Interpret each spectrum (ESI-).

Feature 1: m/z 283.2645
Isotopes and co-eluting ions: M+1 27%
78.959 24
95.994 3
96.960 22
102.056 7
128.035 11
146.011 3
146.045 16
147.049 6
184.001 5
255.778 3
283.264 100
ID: C18H35O2-; most likely C18H36O2 as [M-H]-. No structure assigned. RT 6.1 min. Collision energy 35.

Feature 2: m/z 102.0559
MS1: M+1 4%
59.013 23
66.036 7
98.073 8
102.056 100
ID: Tentative composition C4H8NO2-. Possibly formed in the source. (p = 0.89). RT 6.1 min. Collision energy 35.
Fragment ions: 59.013: C2H3O2- (C2H5N lost) | 102.056: C4H8NO2- (precursor)

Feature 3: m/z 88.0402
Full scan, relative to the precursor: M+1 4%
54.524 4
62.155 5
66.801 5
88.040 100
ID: Tentative composition C3H6NO2-. Possibly formed in the source. RT 6.1 min. Collision energy 35.

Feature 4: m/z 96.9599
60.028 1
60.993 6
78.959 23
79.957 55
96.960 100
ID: Likely inorganic or metal-containing ion. This scan alone may not settle the call. (p = 0.78). RT 6.1 min. Collision energy 35.

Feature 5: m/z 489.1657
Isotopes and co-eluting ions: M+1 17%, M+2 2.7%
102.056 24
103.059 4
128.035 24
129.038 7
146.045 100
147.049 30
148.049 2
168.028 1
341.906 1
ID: Formula: undetermined. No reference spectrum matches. RT 6.1 min. Collision energy 35.

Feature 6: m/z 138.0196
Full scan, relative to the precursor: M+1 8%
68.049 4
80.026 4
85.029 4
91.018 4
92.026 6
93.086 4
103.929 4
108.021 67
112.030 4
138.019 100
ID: C6H4NO3-; most likely C6H5NO3 as [M-H]-. No structure assigned. RT 6.1 min. Collision energy 35.

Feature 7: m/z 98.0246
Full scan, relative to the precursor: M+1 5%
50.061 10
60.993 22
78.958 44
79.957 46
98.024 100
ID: Composition C4H4NO2-; not identified further. Possibly formed in the source. RT 6.1 min. Collision energy 35.

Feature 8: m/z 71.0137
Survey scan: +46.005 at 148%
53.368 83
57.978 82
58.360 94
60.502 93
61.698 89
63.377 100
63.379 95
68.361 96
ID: Composition C3H3O2-; not identified further. Possibly formed in the source. Some main peaks are unassigned, so the spectrum may be mixed. RT 6.1 min. Collision energy 35.

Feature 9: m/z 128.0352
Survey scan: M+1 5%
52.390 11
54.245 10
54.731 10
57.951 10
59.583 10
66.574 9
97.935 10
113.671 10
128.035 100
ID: Composition C5H6NO3-; not identified further. Another ion of the same compound would help confirm this. RT 6.1 min. Collision energy 35.

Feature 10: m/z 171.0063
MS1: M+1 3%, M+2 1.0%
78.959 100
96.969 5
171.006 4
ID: Tentatively Glycerol 3-phosphate, O=P(O)(O)OCC(O)CO (C3H9O6P, [M-H]-). (p = 0.53). RT 6.1 min. Collision energy 35.
Fragment ions: 78.959: O3P- (C3H8O3 lost) | 96.969: H2O4P- (C3H6O2 lost) | 171.006: C3H8O6P- (precursor)
Structure candidates for C3H9O6P [M-H]-, most likely first: Glycerol 3-phosphate, O=P(O)(O)OCC(O)CO 0.53 | Glycerol 2-phosphate, O=P(O)(O)OC(CO)CO 0.23 | not listed 0.24

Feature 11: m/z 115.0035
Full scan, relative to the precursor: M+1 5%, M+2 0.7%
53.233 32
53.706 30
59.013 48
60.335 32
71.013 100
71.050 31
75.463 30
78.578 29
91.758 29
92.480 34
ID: Tentatively Fumaric acid, O=C(O)C=CC(=O)O (C4H4O4, [M-H]-). Some main peaks are unassigned, so the spectrum may be mixed. RT 6.1 min. Collision energy 35.

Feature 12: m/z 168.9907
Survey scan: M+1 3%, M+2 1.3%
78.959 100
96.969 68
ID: Tentatively Glyceraldehyde 3-phosphate, O=CC(O)COP(=O)(O)O (C3H7O6P, [M-H]-). (p = 0.61). RT 6.2 min. Collision energy 35.
Fragment ions: 78.959: O3P- (C3H6O3 lost) | 96.969: H2O4P- (C3H4O2 lost)
Structure candidates for C3H7O6P [M-H]-, most likely first: Glyceraldehyde 3-phosphate, O=CC(O)COP(=O)(O)O 0.61 | not listed 0.39

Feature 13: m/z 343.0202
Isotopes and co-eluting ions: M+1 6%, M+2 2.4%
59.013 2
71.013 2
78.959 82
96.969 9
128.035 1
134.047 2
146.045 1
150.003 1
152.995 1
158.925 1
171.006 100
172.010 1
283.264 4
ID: Tentative composition C6H17O12P2-. (p = 0.86). RT 6.2 min. Collision energy 35.
Fragment ions: 78.959: O3P- | 96.969: H2O4P- | 171.006: C3H8O6P- (C3H9O6P lost)

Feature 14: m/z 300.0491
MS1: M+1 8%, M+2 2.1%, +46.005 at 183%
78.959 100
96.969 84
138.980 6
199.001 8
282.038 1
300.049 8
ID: Tentatively N-Acetyl-D-Glucosamine 6-Phosphate, CC(=O)NC1C(O)OC(COP(=O)(O)O)C(O)C1O (C8H16NO9P, [M-H]-). Likely class: Organooxygen compounds. (p = 0.61). RT 6.2 min. Collision energy 35.
Fragment ions: 78.959: O3P- | 96.969: H2O4P- | 138.980: C2H4O5P- (C6H11NO4 lost) | 199.001: C4H8O7P- (C4H7NO2 lost) | 300.049: C8H15NO9P- (precursor)
Structure candidates for C8H16NO9P [M-H]-, most likely first: N-Acetyl-D-Glucosamine 6-Phosphate, CC(=O)NC1C(O)OC(COP(=O)(O)O)C(O)C1O 0.61 | CC(=O)NC(C=O)C(O)C(O)C(O)COP(=O)(O)O 0.07 | not listed 0.32

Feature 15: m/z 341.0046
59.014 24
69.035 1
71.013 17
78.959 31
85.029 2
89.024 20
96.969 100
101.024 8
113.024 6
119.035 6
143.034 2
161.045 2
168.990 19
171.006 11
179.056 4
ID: C6H15O12P2-; most likely C6H16O12P2 as [M-H]-. No structure assigned. (p = 0.83) The spectrum may be mixed. RT 6.2 min. Collision energy 35.
Fragment ions: 59.014: C2H3O2- | 71.013: C3H3O2- | 78.959: O3P- | 89.024: C3H5O3- | 96.969: H2O4P- | 101.024: C4H5O3- | 113.024: C5H5O3- | 119.035: C4H7O4- | 168.990: C3H6O6P- (C3H9O6P lost) | 171.006: C3H8O6P- (C3H7O6P lost) | 179.056: C6H11O6- (H4O6P2 lost)
Structure candidates for C6H16O12P2 [M-H]-, most likely first: 1,6-di-o-phosphono-mannitol, O=P(O)(O)OCC(O)C(O)C(O)C(O)COP(=O)(O)O 0.14 | O=P(O)(O)OCC(O)C(O)C(O)C(O)C(O)P(=O)(O)O (in silico) 0.07 | O=P(O)(O)OCC(O)C(O)C(O)(CO)COP(=O)(O)O (in silico) 0.03 | not listed 0.76

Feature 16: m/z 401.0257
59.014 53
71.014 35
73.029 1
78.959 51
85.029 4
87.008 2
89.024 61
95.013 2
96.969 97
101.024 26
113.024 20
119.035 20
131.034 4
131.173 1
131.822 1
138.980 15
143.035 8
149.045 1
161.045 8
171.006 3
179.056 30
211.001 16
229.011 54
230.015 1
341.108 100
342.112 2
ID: Tentative composition C8H19O14P2-. (p = 0.55) The spectrum may be mixed. RT 6.2 min. Collision energy 35.
Fragment ions: 59.014: C2H3O2- | 71.014: C3H3O2- | 78.959: O3P- | 89.024: C3H5O3- | 96.969: H2O4P- | 101.024: C4H5O3- | 113.024: C5H5O3- | 119.035: C4H7O4- | 131.034: C5H7O4- | 138.980: C2H4O5P- | 143.035: C6H7O4- | 161.045: C6H9O5- | 179.056: C6H11O6- | 211.001: C5H8O7P- (C3H11O7P lost) | 229.011: C5H10O8P- (C3H9O6P lost)

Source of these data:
Organism: Vibrio cholerae
Acquired on: Thermo Fusion Orbitrap
This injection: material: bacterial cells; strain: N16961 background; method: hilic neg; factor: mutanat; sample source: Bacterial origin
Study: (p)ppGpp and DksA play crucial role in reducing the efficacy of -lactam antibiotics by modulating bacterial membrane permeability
